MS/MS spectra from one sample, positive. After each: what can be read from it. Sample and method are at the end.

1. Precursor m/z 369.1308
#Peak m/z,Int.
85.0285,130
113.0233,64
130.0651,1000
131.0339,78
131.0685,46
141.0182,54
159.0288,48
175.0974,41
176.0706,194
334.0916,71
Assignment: Ion C16H21N2O8+, likely [M+NH4]+ of C16H17NO8; structure open. Confidence 0.81. Eluted at 2.2 min.
Chance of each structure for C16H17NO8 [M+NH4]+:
- 0.11 O=C(O)Cc1cn(C2OC(C(=O)O)C(O)C(O)C2O)c2ccccc12 (in silico)
- 0.89 not listed

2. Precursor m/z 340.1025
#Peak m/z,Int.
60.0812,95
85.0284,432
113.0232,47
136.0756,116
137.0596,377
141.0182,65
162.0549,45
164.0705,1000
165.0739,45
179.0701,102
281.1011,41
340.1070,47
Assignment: Neutral losses: C6H8O6 to 164.0705. Ion C15H18NO8+, likely [M+H]+ of C15H17NO8; structure open. Likely class: Organooxygen compounds. Confidence 0.75. Eluted at 2.3 min.
Chance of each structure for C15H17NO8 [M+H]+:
- 0.05 C=CC(=O)Nc1ccc(OC2OC(C(=O)O)C(O)C(O)C2O)cc1
- 0.05 6-Hydroxy-5-methoxyindole glucuronide, COc1cc2cc[nH]c2cc1OC1OC(C(=O)O)C(O)C(O)C1O
- 0.04 5-Hydroxy-6-methoxyindole glucuronide, COc1cc2[nH]ccc2cc1OC1OC(C(=O)O)C(O)C(O)C1O
- 0.86 not listed

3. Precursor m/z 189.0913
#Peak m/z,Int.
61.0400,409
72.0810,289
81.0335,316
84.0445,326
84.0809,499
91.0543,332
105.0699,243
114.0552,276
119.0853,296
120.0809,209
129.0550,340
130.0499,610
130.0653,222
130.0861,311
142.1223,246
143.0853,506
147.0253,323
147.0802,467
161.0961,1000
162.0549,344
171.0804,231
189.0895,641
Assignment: Neutral losses: H2O to 171.0804, CO to 161.0961, C2H2O to 147.0802, CH2O2 to 143.0853. Low-mass fragments fit 143.0853 C11H11+, 91.0543 C7H7+, 84.0809 C5H10N+. Eluted at 2.3 min.

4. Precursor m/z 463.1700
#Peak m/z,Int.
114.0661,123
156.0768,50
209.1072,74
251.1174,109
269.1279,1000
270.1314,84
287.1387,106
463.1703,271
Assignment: Neutral losses: C6H8O6 to 287.1387. Low-mass fragments fit 114.0661 C4H8N3O+. Formula candidates: C16H28N6O8P+, score 0.12. Eluted at 2.2 min.

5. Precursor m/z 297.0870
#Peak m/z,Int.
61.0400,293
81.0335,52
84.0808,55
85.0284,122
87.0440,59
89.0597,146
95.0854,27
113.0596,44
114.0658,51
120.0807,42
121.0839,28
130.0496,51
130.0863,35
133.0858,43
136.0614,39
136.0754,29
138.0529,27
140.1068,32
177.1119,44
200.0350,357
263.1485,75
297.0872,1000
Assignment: Ion C11H18N2NaO4S+, likely [M+Na]+ of C11H18N2O4S; structure open. This ion alone may not settle the call. Confidence 0.78. Eluted at 2.2 min.

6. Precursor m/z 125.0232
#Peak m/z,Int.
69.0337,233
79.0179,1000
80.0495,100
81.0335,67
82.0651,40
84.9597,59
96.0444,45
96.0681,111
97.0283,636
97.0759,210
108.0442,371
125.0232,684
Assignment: Neutral losses: CO to 97.0283, CH2O2 to 79.0179. Fragments: 97.0283 C5H5O2+, 79.0179 C5H3O+, 69.0337 C4H5O+. Ion C6H5O3+, likely [M+H]+ of C6H4O3; structure open. Confidence 0.72. Eluted at 2.2 min.
Chance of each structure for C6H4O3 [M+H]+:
- 0.12 2,5-Furandicarboxaldehyde, O=Cc1ccc(C=O)o1
- 0.04 6-oxopyran-3-carbaldehyde, O=Cc1ccc(=O)oc1
- 0.04 2-(5-oxofuran-2-ylidene)acetaldehyde, O=CC=C1C=CC(=O)O1
- 0.03 7,8-dioxabicyclo[4.2.0]octa-1,3,5-trien-2-ol, Oc1cccc2ooc12
- 0.77 not listed

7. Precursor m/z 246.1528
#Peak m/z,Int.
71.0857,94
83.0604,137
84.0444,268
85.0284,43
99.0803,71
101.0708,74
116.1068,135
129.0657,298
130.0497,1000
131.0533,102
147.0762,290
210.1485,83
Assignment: Low-mass fragments fit 116.1068 C6H14NO+, 84.0444 C4H6NO+, 71.0857 C5H11+. Eluted at 2.2 min.

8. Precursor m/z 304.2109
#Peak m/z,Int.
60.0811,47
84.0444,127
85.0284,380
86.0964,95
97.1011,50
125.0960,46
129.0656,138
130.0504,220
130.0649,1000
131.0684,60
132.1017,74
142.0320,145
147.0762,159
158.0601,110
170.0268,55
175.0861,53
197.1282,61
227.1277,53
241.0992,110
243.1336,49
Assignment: Fragments: 130.0649 C9H8N+, 130.0504 C5H8NO3+, 85.0284 C4H5O2+, 84.0444 C4H6NO+. Likely the lipid CAR 8:0;O (C15H29NO5, [M+H]+). Confidence 0.71. Eluted at 2.2 min.

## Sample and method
Sample origin: Homo sapiens
Acquired on: Q Exactive
Material: urine
Clinical group: no diabetes, overweight
Method: C18 RP-UHPLC, positive mode, Q Exactive
Study: IIN - Seed Urine Data
Accession: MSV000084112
